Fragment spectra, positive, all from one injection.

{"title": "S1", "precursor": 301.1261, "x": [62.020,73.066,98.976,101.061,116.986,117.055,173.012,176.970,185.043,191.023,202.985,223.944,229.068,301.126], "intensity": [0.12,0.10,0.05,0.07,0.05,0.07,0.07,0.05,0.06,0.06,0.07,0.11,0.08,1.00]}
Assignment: Small ions: 117.055 C5H9O3+, 101.061 C5H9O2+, 73.066 C4H9O+. Eluted at 149 s.

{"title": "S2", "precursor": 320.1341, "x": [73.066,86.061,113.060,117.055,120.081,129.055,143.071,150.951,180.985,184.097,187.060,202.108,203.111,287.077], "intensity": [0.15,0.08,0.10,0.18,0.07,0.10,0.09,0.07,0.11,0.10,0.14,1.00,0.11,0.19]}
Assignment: Tentative composition C13H22NO8+. Eluted at 149 s.

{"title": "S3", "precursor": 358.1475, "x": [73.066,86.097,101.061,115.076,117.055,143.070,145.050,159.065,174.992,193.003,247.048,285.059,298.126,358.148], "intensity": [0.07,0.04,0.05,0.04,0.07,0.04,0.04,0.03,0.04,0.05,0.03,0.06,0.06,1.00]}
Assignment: Tentative composition C14H25NNaO8+. Another ion of the same compound would help confirm this. Eluted at 149 s.

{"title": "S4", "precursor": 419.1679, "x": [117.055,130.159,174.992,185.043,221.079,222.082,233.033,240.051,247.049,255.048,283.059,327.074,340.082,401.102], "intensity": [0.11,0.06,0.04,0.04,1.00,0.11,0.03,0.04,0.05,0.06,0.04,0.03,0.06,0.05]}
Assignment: Fragment formulas: 255.048 C9H12NaO7+, 221.079 C10H14NaO4+, 117.055 C5H9O3+. Tentative composition C20H28NaO8+. Eluted at 152 s.

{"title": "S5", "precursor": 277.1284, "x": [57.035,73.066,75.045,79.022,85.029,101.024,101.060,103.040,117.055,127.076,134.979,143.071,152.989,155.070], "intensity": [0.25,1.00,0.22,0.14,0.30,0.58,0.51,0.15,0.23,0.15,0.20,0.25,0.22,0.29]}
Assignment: Peaks explained: 155.070 C8H11O3+, 101.060 C5H9O2+, 101.024 C4H5O3+, 85.029 C4H5O2+, 73.066 C4H9O+, 57.035 C3H5O+. Tentative composition C12H21O7+. Eluted at 137 s.
Structure candidates for C12H20O7 [M+H]+, most likely first: CC1(C)OCC(C2OC3OC(C)(C)OC3C2(O)O)O1: 0.19 | COC(=O)C1(C(C)=O)COC(C)(OC)C(C)(OC)O1: 0.06 | bkas#12, CC(CC(=O)CC(=O)O)OC1OC(C)C(O)CC1O: 0.03 | none of these: 0.72

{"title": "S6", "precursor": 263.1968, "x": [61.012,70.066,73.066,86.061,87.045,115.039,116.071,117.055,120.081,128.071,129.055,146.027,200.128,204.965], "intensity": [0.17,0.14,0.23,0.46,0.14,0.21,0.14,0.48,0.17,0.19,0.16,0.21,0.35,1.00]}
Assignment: Tentative composition C12H27N2O4+. Another ion of the same compound would help confirm this. Eluted at 145 s.

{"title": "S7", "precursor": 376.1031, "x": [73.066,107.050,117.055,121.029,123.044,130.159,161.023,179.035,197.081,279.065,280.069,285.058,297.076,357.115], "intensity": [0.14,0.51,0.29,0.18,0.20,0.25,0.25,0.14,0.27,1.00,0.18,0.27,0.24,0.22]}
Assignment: Assigned ions: 279.065 C17H11O4+, 117.055 C5H9O3+, 107.050 C7H7O+. Tentative composition C18H18NO8+. Eluted at 142 s.

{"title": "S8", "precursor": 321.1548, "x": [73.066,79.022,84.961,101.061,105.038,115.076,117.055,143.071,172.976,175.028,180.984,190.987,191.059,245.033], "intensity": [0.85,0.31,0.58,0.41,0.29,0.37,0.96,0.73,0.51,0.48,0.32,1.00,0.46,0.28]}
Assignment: Small ions: 117.055 C5H9O3+, 101.061 C5H9O2+, 73.066 C4H9O+. Eluted at 140 s.

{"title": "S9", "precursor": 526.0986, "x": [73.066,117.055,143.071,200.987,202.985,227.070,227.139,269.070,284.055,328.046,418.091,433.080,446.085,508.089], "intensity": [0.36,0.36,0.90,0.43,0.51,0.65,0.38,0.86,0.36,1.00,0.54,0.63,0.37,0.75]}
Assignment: Mass differences fit H2O to 508.089. Small ions: 117.055 C5H9O3+, 73.066 C4H9O+. Eluted at 153 s.

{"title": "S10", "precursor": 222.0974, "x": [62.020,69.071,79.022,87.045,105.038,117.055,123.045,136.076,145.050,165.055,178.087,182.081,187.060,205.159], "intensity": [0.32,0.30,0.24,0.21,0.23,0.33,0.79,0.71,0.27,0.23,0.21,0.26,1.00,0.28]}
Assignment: Fragment formulas: 187.060 C8H11O5+, 145.050 C6H9O4+, 123.045 C7H7O2+, 117.055 C5H9O3+, 87.045 C4H7O2+, 69.071 C5H9+. Ion C8H16NO6+, likely [M+NH4]+ of C8H12O6; structure open. Eluted at 141 s.

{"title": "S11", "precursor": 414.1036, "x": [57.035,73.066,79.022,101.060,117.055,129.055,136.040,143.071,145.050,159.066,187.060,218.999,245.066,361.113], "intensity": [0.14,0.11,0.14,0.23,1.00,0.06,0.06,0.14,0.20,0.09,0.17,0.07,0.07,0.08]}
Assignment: Ranked ion formulas (unconfirmed): C17H20NO11+ (score 0.68, explains 80%); C14H24NO11S+ (score 0.10, explains 86%). Assuming C17H20NO11+: assigned ions: 117.055 C5H9O3+, 101.060 C5H9O2+. Eluted at 137 s.

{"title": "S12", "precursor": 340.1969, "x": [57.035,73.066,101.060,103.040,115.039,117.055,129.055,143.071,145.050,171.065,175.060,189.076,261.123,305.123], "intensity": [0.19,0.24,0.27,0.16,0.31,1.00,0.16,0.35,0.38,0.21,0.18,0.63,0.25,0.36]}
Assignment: Small ions: 117.055 C5H9O3+, 115.039 C5H7O3+, 101.060 C5H9O2+. Eluted at 138 s.

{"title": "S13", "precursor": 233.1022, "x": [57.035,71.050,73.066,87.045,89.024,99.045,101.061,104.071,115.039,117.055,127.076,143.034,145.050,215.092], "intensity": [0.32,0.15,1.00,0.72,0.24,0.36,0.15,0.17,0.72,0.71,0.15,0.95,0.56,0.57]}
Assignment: The ion at 117.055 would be the monomer if this is a proton-bound dimer. Mass differences fit H2O to 215.092, C5H8O4 to 101.061, C6H10O4 to 87.045, C6H10O5 to 71.050. Small ions: 115.039 C5H7O3+, 87.045 C4H7O2+, 73.066 C4H9O+. Eluted at 143 s.

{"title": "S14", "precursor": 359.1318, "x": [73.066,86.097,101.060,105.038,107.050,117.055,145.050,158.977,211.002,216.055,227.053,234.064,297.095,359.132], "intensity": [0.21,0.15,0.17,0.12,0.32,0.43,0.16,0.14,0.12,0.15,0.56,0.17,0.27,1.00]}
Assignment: Small ions: 117.055 C5H9O3+, 86.097 C5H12N+, 73.066 C4H9O+. Eluted at 143 s.

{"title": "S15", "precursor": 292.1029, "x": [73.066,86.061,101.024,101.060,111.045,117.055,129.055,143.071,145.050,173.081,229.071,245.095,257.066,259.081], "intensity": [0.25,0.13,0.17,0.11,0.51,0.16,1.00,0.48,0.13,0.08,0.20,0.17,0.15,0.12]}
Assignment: Ranked ion formulas (unconfirmed): C11H18NO8+ (score 0.87, explains 88%). Assuming C11H18NO8+: main product ions: 229.071 C10H13O6+, 129.055 C6H9O3+, 111.045 C6H7O2+, 73.066 C4H9O+. Mass differences fit H2O + NH3 to 257.066. Eluted at 142 s.

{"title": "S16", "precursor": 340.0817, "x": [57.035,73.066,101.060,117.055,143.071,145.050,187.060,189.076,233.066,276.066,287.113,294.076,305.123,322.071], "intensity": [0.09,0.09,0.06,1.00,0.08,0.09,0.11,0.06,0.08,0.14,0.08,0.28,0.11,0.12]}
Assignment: Main product ions: 294.076 C17H12NO4+, 276.066 C17H10NO3+. Tentative composition C18H14NO6+. Eluted at 146 s.

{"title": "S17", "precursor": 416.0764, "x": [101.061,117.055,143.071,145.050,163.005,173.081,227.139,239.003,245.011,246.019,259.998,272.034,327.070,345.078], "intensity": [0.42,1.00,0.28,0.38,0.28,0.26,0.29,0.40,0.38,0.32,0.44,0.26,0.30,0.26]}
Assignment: Ranked ion formulas (unconfirmed): C15H18N3O9S+ (score 0.35, explains 91%). Small ions: 117.055 C5H9O3+, 101.061 C5H9O2+. Eluted at 147 s.

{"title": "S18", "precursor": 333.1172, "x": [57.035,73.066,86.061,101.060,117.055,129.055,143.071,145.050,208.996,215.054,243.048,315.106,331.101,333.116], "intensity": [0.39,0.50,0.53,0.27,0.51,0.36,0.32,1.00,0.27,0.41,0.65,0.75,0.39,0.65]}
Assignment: Small ions: 117.055 C5H9O3+, 86.061 C4H8NO+, 73.066 C4H9O+. Eluted at 137 s.

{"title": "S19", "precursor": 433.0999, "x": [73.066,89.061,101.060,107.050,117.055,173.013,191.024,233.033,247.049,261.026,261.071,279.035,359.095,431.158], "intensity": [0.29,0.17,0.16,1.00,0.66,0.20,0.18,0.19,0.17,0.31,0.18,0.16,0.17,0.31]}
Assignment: Small ions: 117.055 C5H9O3+, 89.061 C4H9O2+, 73.066 C4H9O+. Eluted at 152 s.

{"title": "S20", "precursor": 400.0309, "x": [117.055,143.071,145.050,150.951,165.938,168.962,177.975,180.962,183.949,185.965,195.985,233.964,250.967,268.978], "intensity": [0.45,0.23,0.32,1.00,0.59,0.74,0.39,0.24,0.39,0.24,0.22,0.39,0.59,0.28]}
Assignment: Likely inorganic or metal-containing ion. Eluted at 146 s.

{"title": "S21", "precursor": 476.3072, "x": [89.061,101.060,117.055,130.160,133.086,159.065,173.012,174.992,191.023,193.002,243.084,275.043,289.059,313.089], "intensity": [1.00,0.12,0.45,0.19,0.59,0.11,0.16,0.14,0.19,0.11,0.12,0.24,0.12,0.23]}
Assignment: Fragments: 159.065 C7H11O4+, 133.086 C6H13O3+, 117.055 C5H9O3+, 101.060 C5H9O2+, 89.061 C4H9O2+. [M+NH4]+ of C20H42O11, probably decaethylene glycol, OCCOCCOCCOCCOCCOCCOCCOCCOCCOCCO. Eluted at 143 s.
Structure candidates for C20H42O11 [M+NH4]+, most likely first: decaethylene glycol, OCCOCCOCCOCCOCCOCCOCCOCCOCCOCCO: 0.83 | none of these: 0.17

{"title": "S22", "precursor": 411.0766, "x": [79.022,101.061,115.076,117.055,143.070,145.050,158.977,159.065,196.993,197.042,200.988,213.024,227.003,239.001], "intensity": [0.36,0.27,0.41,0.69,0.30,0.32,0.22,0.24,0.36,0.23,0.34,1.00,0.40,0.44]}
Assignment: Small ions: 117.055 C5H9O3+, 101.061 C5H9O2+. Eluted at 147 s.

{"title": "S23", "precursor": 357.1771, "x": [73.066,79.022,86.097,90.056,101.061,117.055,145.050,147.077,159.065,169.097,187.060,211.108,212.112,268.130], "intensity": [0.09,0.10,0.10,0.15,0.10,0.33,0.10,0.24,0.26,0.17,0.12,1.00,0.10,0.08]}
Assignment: Ranked ion formulas (unconfirmed): C15H25N4O6+ (score 0.10, explains 89%). Small ions: 147.077 C5H11N2O3+, 117.055 C5H9O3+, 90.056 C3H8NO2+. Eluted at 138 s.

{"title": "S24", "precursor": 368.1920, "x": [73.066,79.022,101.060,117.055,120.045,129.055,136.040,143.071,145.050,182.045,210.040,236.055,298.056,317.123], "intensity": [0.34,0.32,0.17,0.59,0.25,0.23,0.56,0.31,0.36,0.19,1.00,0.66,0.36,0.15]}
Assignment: Small ions: 117.055 C5H9O3+, 101.060 C5H9O2+, 73.066 C4H9O+. Eluted at 151 s.

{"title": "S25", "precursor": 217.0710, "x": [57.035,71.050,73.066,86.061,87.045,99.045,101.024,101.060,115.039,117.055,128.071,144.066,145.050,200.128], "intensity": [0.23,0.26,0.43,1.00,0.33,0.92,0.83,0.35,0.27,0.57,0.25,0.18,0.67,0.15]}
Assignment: Ion C9H13O6+, likely [M+H]+ of C9H12O6; structure open. Eluted at 142 s.

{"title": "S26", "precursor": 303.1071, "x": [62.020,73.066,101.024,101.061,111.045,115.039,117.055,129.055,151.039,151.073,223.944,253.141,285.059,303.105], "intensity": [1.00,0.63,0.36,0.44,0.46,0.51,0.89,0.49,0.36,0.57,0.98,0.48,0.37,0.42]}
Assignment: Small ions: 117.055 C5H9O3+, 115.039 C5H7O3+, 73.066 C4H9O+. Eluted at 141 s.

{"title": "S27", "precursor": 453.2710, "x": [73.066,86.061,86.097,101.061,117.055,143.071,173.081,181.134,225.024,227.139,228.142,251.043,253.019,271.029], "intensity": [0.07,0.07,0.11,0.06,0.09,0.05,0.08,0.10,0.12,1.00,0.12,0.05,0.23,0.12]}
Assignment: Assigned ions: 227.139 C11H19N2O3+, 181.134 C10H17N2O+, 117.055 C5H9O3+, 86.097 C5H12N+. Tentative composition C22H37N4O6+. Eluted at 148 s.

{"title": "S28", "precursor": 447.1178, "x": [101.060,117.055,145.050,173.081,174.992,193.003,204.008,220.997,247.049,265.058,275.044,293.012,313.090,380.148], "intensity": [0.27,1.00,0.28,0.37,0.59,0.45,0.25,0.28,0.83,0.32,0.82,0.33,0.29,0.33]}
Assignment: Ranked ion formulas (unconfirmed): C16H23N4O9S+ (score 0.24, explains 91%). Small ions: 117.055 C5H9O3+. Eluted at 147 s.

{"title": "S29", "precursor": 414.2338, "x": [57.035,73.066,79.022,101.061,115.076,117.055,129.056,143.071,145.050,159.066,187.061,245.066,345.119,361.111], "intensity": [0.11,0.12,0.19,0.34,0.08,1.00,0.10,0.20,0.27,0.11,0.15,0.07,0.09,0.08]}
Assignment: Fragment formulas: 187.061 C8H11O5+, 145.050 C6H9O4+, 117.055 C5H9O3+, 101.061 C5H9O2+. Tentative composition C17H36NO10+. Eluted at 139 s.

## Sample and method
Source: Fusarium fujikuroi
Acquired on: Q Exactive
Sample metadata: medium: high-nitrogen ICI medium (60 mM NH4NO3); treatment: conditioned medium of R. solanacearum ΔrmyA mutant (no ralsolamycin); material: culture extract
Study: Fusarium
Keywords: Co-Culture 10% ICI 100% ICI
